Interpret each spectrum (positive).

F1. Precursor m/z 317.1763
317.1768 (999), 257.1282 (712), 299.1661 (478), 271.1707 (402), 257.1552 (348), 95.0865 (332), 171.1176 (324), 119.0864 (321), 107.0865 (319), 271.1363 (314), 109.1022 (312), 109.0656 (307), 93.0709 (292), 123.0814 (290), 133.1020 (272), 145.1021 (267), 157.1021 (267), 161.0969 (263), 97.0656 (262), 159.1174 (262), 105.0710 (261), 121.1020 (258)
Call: The ion is C19H25O4+. A better scan would help confirm this. tR 8.5 min.
Annotated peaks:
- 93.0709: C7H9+
- 95.0865: C7H11+
- 97.0656: C6H9O+
- 105.0710: C8H9+
- 107.0865: C8H11+
- 109.0656: C7H9O+
- 109.1022: C8H13+
- 119.0864: C9H11+
- 145.1021: C11H13+
- 157.1021: C12H13+
- 159.1174: C12H15+
- 161.0969: C11H13O+
- 171.1176: C13H15+
- 257.1552: C17H21O2+
- 271.1707: C18H23O2+
- 299.1661: C19H23O3+
- 317.1768: C19H25O4+ (precursor)

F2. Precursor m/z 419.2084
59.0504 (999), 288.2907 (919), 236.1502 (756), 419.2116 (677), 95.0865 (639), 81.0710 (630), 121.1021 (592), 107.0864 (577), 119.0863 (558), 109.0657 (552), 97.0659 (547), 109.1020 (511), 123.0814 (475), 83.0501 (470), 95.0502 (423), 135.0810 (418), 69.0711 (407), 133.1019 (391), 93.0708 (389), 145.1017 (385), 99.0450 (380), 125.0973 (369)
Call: Likely formula C23H30O7 ([M+H]+, ion C23H31O7+). tR 8.5 min.
Annotated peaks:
- 59.0504: C3H7O+
- 69.0711: C5H9+
- 81.0710: C6H9+
- 83.0501: C5H7O+
- 93.0708: C7H9+
- 95.0502: C6H7O+
- 95.0865: C7H11+
- 97.0659: C6H9O+
- 99.0450: C5H7O2+
- 107.0864: C8H11+
- 109.0657: C7H9O+
- 109.1020: C8H13+
- 119.0863: C9H11+
- 125.0973: C8H13O+
- 145.1017: C11H13+
- 419.2116: C23H31O7+ (precursor)

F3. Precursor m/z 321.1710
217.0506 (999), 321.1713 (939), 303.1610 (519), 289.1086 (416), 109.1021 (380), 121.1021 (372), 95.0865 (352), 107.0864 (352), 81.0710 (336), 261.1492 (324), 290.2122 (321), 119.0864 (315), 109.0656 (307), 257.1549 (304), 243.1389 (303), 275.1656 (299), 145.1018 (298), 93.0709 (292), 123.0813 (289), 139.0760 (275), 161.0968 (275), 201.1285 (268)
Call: Likely formula C18H24O5 ([M+H]+, ion C18H25O5+). tR 8.5 min.
Annotated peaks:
- 81.0710: C6H9+
- 93.0709: C7H9+
- 95.0865: C7H11+
- 107.0864: C8H11+
- 109.0656: C7H9O+
- 109.1021: C8H13+
- 119.0864: C9H11+
- 139.0760: C8H11O2+
- 145.1018: C11H13+
- 161.0968: C11H13O+
- 201.1285: C14H17O+
- 243.1389: C16H19O2+
- 257.1549: C17H21O2+
- 261.1492: C16H21O3+
- 275.1656: C17H23O3+
- 303.1610: C18H23O4+
- 321.1713: C18H25O5+ (precursor)

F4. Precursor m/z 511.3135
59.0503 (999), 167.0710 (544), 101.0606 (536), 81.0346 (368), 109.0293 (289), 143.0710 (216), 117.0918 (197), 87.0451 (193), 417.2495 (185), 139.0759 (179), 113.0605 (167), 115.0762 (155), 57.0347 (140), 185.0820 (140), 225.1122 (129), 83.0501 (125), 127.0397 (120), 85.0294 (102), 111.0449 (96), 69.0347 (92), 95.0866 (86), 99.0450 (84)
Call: Ion formula probably C24H47O11+. tR 8.5 min.
Annotated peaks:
- 57.0347: C3H5O+
- 59.0503: C3H7O+
- 69.0347: C4H5O+
- 81.0346: C5H5O+
- 83.0501: C5H7O+
- 85.0294: C4H5O2+
- 87.0451: C4H7O2+
- 95.0866: C7H11+
- 99.0450: C5H7O2+
- 101.0606: C5H9O2+
- 109.0293: C6H5O2+
- 111.0449: C6H7O2+
- 113.0605: C6H9O2+
- 115.0762: C6H11O2+
- 117.0918: C6H13O2+
- 127.0397: C6H7O3+
- 139.0759: C8H11O2+
- 143.0710: C7H11O3+
- 167.0710: C9H11O3+
- 185.0820: C9H13O4+
- 225.1122: C12H17O4+
- 417.2495: C21H37O8+

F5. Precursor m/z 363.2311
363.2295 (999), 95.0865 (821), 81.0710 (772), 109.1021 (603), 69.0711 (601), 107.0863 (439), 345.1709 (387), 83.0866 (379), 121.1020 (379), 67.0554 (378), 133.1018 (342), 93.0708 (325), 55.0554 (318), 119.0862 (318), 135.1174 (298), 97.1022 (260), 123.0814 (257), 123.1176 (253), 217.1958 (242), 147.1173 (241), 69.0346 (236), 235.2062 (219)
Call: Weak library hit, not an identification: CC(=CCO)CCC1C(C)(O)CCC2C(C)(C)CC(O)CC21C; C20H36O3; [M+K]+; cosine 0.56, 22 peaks. Candidate ion formulas, none certain: C18H36O5P+ (score 0.43, explains 95%); C25H31O2+ (score 0.26, explains 95%). Fragments with one fitting formula: 147.1173 C11H15+, 135.1174 C10H15+, 123.1176 C9H15+, 119.0862 C9H11+, 109.1021 C8H13+, 107.0863 C8H11+, 97.1022 C7H13+, 95.0865 C7H11+, 93.0708 C7H9+, 83.0866 C6H11+, 81.0710 C6H9+, 69.0711 C5H9+, 69.0346 C4H5O+, 67.0554 C5H7+, 55.0554 C4H7+. tR 8.6 min.

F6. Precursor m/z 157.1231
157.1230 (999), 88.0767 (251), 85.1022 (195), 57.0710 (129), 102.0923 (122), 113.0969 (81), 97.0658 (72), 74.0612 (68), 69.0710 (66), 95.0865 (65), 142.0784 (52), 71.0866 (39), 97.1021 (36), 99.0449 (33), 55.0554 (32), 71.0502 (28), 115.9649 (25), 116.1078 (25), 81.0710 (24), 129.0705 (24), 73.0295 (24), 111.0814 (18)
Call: The ion is C9H17O2+. tR 8.6 min.
Annotated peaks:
- 55.0554: C4H7+
- 57.0710: C4H9+
- 69.0710: C5H9+
- 71.0502: C4H7O+
- 71.0866: C5H11+
- 73.0295: C3H5O2+
- 81.0710: C6H9+
- 85.1022: C6H13+
- 95.0865: C7H11+
- 97.0658: C6H9O+
- 97.1021: C7H13+
- 99.0449: C5H7O2+
- 111.0814: C7H11O+
- 113.0969: C7H13O+
- 157.1230: C9H17O2+ (precursor)

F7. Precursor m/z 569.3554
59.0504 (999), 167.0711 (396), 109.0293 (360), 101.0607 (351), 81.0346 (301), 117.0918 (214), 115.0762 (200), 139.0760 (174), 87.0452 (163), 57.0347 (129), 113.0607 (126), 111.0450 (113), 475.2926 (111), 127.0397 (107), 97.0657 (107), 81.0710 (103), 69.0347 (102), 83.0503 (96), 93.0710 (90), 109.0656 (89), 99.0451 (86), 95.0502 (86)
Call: Likely formula C27H52O12 ([M+H]+, ion C27H53O12+). tR 8.6 min.
Annotated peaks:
- 57.0347: C3H5O+
- 59.0504: C3H7O+
- 69.0347: C4H5O+
- 81.0346: C5H5O+
- 81.0710: C6H9+
- 83.0503: C5H7O+
- 87.0452: C4H7O2+
- 93.0710: C7H9+
- 95.0502: C6H7O+
- 97.0657: C6H9O+
- 99.0451: C5H7O2+
- 101.0607: C5H9O2+
- 109.0293: C6H5O2+
- 109.0656: C7H9O+
- 111.0450: C6H7O2+
- 113.0607: C6H9O2+
- 115.0762: C6H11O2+
- 117.0918: C6H13O2+
- 127.0397: C6H7O3+
- 139.0760: C8H11O2+
- 167.0711: C9H11O3+
- 475.2926: C24H43O9+

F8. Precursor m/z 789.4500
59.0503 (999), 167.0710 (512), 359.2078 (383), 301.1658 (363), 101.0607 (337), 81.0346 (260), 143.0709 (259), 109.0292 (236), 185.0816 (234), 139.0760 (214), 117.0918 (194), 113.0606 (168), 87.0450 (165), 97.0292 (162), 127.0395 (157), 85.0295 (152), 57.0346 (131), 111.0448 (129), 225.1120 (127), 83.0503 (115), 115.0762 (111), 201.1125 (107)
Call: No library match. Formula: undetermined. Fragments with one fitting formula: 113.0606 C6H9O2+, 101.0607 C5H9O2+, 97.0292 C5H5O2+, 87.0450 C4H7O2+, 85.0295 C4H5O2+, 83.0503 C5H7O+, 81.0346 C5H5O+, 59.0503 C3H7O+, 57.0346 C3H5O+. tR 8.6 min.

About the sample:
Source given for the study: environmental samples
Method: laboratory 12
Material: algae extract 45% in marine DOM
Extract: PPL solid-phase extraction
Dataset: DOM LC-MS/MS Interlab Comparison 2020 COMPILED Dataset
